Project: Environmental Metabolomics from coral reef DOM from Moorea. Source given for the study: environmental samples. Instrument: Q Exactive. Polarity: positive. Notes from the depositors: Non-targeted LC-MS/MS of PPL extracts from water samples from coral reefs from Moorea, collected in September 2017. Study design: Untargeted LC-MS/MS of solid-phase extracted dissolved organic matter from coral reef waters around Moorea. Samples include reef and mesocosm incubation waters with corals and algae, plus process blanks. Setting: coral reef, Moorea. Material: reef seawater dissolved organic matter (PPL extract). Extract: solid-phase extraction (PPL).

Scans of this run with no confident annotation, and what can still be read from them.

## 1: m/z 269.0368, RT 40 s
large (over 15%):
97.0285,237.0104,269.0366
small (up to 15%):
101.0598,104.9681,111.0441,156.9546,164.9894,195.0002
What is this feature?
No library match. Ranked ion formulas (unconfirmed): C16H10ClO2+, score 0.55; C15H10O3P+, score 0.10. Neutral losses: CH4O to 237.0104.

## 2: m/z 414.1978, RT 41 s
large (over 15%):
83.0495 [C5H7O+],85.0286 [C4H5O2+],87.0443 [C4H7O2+],97.0285 [C5H5O2+],104.0708,111.0442 [C6H7O2+],113.0233 [C5H5O3+],126.0549,127.0392 [C6H7O3+],129.0547 [C6H9O3+],155.0339 [C7H7O4+],159.0651 [C7H11O4+],173.0445 [C7H9O5+],285.0125,299.0271,302.9125,303.0227,317.0387
small (up to 15%):
88.0757,138.0552,141.0547 [C7H9O3+],197.0448 [C9H9O5+]
What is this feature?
Tentative composition C16H32NO11+. (p = 0.54)

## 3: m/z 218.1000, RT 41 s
large (over 15%):
84.0446 [C4H6NO+],96.0446 [C5H6NO+],98.0601 [C5H8NO+],126.0551 [C6H8NO2+ (loss of C3H8O3)],138.0551 [C7H8NO2+ (loss of C2H8O3)],144.0657 [C6H10NO3+ (loss of C3H6O2)],158.0814 [C7H12NO3+ (loss of C2H4O2)],168.0658 [C8H10NO3+ (loss of CH6O2)]
small (up to 15%):
97.0286 [C5H5O2+],108.0445 [C6H6NO+],109.0286 [C6H5O2+],111.0443 [C6H7O2+],114.0551 [C5H8NO2+],127.0390 [C6H7O3+ (loss of C3H9NO2)],140.0706 [C7H10NO2+ (loss of C2H6O3)],141.0547 [C7H9O3+ (loss of C2H7NO2)],164.9869,182.0814 [C9H12NO3+ (loss of 2 H2O)],186.0760 [C8H12NO4+ (loss of CH4O)],194.9986,200.0914 [C9H14NO4+ (loss of H2O)],218.1004 [precursor]
What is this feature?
Likely formula C9H15NO5 ([M+H]+, ion C9H16NO5+). (p = 0.77)

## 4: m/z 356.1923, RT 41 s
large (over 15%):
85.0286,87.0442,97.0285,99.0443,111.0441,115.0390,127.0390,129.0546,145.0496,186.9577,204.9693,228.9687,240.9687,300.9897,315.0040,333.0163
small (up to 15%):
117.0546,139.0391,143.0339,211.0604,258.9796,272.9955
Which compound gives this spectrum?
Tentative composition C14H30NO9+. This ion alone may not settle the call. Some main peaks are unassigned, so the spectrum may be mixed.

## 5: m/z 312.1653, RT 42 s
large (over 15%):
85.0287 [C4H5O2+],87.0444 [C4H7O2+],97.0285 [C5H5O2+],115.0390 [C5H7O3+],127.0391 [C6H7O3+],133.0501 [C5H9O4+],139.0391 [C7H7O3+],145.0498 [C6H9O4+],181.0500 [C9H9O4+],199.0601 [C9H11O5+],227.0549,245.0659,288.8990
small (up to 15%):
88.0756 [C4H10NO+],101.0599 [C5H9O2+],111.0442 [C6H7O2+],113.0598 [C6H9O2+],143.0338 [C6H7O4+],155.0337 [C7H7O4+],167.0338 [C8H7O4+],185.0456,217.0710 [C9H13O6+ (loss of C3H13NO2)]
What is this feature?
Tentative composition C12H26NO8+. This ion alone may not settle the call. (p = 0.63)

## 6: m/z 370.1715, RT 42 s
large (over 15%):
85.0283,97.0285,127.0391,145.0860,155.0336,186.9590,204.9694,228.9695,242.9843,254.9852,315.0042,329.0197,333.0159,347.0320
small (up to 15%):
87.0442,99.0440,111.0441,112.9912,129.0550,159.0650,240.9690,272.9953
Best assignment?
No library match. No confident formula. Fragments with one fitting formula: 145.0860 C7H13O3+, 129.0550 C6H9O3+, 127.0391 C6H7O3+, 111.0441 C6H7O2+, 99.0440 C5H7O2+, 97.0285 C5H5O2+, 87.0442 C4H7O2+, 85.0283 C4H5O2+.

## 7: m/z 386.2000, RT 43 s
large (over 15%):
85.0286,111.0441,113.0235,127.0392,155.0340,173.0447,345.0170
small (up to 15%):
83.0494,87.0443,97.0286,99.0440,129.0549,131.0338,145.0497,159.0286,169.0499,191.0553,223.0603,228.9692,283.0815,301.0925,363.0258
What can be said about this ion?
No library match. Ranked ion formulas (unconfirmed): C19H32NO5S+, score 0.46. Fragments with one fitting formula: 173.0447 C7H9O5+, 169.0499 C8H9O4+, 155.0340 C7H7O4+, 145.0497 C6H9O4+, 129.0549 C6H9O3+, 127.0392 C6H7O3+, 113.0235 C5H5O3+, 111.0441 C6H7O2+, 99.0440 C5H7O2+, 97.0286 C5H5O2+, 87.0443 C4H7O2+, 85.0286 C4H5O2+, 83.0494 C5H7O+.

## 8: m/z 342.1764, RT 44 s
large (over 15%):
75.0443 [C3H7O2+],85.0286 [C4H5O2+],87.0442 [C4H7O2+],97.0286 [C5H5O2+],99.0445 [C5H7O2+],127.0391 [C6H7O3+],145.0497 [C6H9O4+],300.9913,319.0004
small (up to 15%):
83.0494 [C5H7O+],91.0392 [C3H7O3+],111.0442 [C6H7O2+],113.0234 [C5H5O3+],115.0391 [C5H7O3+],129.0543 [C6H9O3+],143.0342 [C6H7O4+],147.0652 [C6H11O4+],155.0344 [C7H7O4+],163.0603 [C6H11O5+],225.0409,257.0657,307.1524
What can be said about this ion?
Likely formula C13H24O9 ([M+NH4]+, ion C13H28NO9+). (p = 0.90)

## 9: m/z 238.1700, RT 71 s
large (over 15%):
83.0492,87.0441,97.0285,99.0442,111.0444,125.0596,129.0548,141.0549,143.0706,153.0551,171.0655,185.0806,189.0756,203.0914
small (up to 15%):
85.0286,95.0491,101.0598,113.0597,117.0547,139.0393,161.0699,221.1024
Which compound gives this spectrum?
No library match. No confident formula.

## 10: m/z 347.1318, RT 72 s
large (over 15%):
347.1323 [precursor]
small (up to 15%):
83.0493 [C5H7O+],95.0858 [C7H11+],97.0342,109.0645 [C7H9O+],111.0444 [C6H7O2+],129.0183 [C5H5O4+],157.1010 [C12H13+],169.0476 [C6H10NaO4+],185.0807 [C9H13O4+],187.0578 [C6H12NaO5+],201.0736 [C7H14NaO5+],245.0626 [C8H14NaO7+],257.0641 [C9H14NaO7+ (loss of C4H10O2)],287.0748 [C10H16NaO8+ (loss of C3H8O)],301.1811,315.0710,315.1040,329.1757
Best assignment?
Likely formula C13H24O9 ([M+Na]+, ion C13H24NaO9+). (p = 0.71)

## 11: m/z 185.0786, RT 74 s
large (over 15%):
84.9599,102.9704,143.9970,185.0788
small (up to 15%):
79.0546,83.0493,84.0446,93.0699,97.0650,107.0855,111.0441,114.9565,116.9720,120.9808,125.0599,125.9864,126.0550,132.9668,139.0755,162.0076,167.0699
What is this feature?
Tentative composition C7H14NaO4+. This spectrum alone may not be enough to confirm it. Some main peaks are unassigned, so the spectrum may be mixed.

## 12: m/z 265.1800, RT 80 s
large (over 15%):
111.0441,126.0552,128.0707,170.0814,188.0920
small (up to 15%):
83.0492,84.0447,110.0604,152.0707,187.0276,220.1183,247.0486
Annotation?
Tentative composition C16H25O3+. This spectrum alone may not be enough to confirm it. Some main peaks are unassigned, so the spectrum may be mixed.

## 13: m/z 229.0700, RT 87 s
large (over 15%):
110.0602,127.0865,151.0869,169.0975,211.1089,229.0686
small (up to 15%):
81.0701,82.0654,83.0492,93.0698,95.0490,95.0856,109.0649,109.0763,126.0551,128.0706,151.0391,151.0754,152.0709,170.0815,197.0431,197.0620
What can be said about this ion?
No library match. No confident formula. Neutral losses: CH4O to 197.0431. Fragments with one fitting formula: 152.0709 C8H10NO2+, 126.0551 C6H8NO2+, 110.0602 C6H8NO+, 109.0763 C6H9N2+, 109.0649 C7H9O+, 95.0856 C7H11+, 95.0490 C6H7O+, 93.0698 C7H9+, 83.0492 C5H7O+, 82.0654 C5H8N+, 81.0701 C6H9+.

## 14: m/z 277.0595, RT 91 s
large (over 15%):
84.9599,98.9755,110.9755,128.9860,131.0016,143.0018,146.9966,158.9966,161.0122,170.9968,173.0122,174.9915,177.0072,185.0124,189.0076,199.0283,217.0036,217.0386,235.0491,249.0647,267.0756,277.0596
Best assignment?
Likely calcium adduct ion: CaC9H17O7+. (p = 0.88)

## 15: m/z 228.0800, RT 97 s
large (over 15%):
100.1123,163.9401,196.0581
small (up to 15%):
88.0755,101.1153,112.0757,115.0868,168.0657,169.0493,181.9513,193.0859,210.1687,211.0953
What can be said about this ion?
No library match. No confident formula. Fragments with one fitting formula: 100.1123 C6H14N+.

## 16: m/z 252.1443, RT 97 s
large (over 15%):
111.0443 [C6H7O2+],125.0236 [C6H5O3+],127.0393 [C6H7O3+],139.0391 [C7H7O3+],185.0448,199.0598
small (up to 15%):
85.0285 [C4H5O2+],87.0442 [C4H7O2+],97.0282 [C5H5O2+],99.0440 [C5H7O2+],155.0855,174.0760 [C7H12NO4+ (loss of C3H10O2)],175.0779,178.8104,179.0679,185.0630,185.0814 [C9H13O4+ (loss of CH9NO2)],234.1133
Which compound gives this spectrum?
Likely formula C10H18O6 ([M+NH4]+, ion C10H22NO6+). (p = 0.71)

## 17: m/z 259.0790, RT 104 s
large (over 15%):
259.0792 [precursor]
small (up to 15%):
79.0545 [C6H7+],82.0655,83.0494 [C5H7O+],95.0493 [C6H7O+],97.0282 [C5H5O2+],97.0656 [C6H9O+],101.0600 [C5H9O2+],102.0551,110.0604,111.0443 [C6H7O2+],121.0648 [C8H9O+],125.0599 [C7H9O2+],129.0185 [C5H5O4+],129.0541 [C6H9O3+],138.0552,139.0757 [C8H11O2+],149.0596,199.1106,213.0913,227.0520 [C8H12NaO6+ (loss of CH4O)],241.1210
Annotation?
Tentative composition C9H16NaO7+. This ion alone may not settle the call. (p = 0.88)

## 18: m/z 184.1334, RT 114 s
large (over 15%):
152.1071 [C9H14NO+ (loss of CH4O)],184.1334 [precursor]
small (up to 15%):
110.0601 [C6H8NO+ (loss of C4H10O)],110.0965 [C7H12N+ (loss of C3H6O2)],112.0757,124.0394,124.0760 [C7H10NO+ (loss of C3H8O)],124.1122 [C8H14N+ (loss of C2H4O2)],125.0600 [C7H9O2+ (loss of C3H9N)],142.0500,142.0864 [C7H12NO2+ (loss of C3H6)],152.0713
What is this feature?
Likely formula C10H17NO2 ([M+H]+, ion C10H18NO2+). (p = 0.87)

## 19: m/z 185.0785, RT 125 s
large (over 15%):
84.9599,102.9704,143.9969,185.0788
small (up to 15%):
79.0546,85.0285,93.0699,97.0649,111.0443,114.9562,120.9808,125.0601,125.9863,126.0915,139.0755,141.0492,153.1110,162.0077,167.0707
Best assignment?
Tentative composition C7H14NaO4+. This spectrum alone may not be enough to confirm it. Some main peaks are unassigned, so the spectrum may be mixed.

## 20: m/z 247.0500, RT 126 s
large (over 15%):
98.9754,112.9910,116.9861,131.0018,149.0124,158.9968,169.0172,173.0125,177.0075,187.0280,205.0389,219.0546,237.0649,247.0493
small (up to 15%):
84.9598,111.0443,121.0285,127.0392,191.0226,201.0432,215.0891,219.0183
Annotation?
Likely calcium adduct ion: CaC9H14NO3Na+. (p = 0.69)

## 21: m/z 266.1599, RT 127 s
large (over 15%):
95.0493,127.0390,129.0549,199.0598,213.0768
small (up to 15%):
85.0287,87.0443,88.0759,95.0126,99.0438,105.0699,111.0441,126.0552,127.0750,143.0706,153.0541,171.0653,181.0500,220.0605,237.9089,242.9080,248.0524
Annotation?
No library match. No confident formula. Fragments with one fitting formula: 88.0759 C4H10NO+, 87.0443 C4H7O2+.

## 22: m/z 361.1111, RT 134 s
large (over 15%):
129.0183 [C5H5O4+],361.1103 [precursor]
small (up to 15%):
84.0445,99.0441 [C5H7O2+],100.0758,110.0602,127.0389 [C6H7O3+],128.0706,139.0028,146.0812,157.0136 [C6H5O5+],184.0607,185.0426 [C6H10NaO5+],185.0809 [C9H13O4+],187.0585 [C6H12NaO5+],201.0736 [C7H14NaO5+],211.1090,259.0799 [C9H16NaO7+],301.0896 [C11H18NaO8+ (loss of C2H4O2)],311.1226,329.0851 [C12H18NaO9+ (loss of CH4O)],329.1194
Which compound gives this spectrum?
Tentative composition C13H22NaO10+. This ion alone may not settle the call. (p = 0.67)
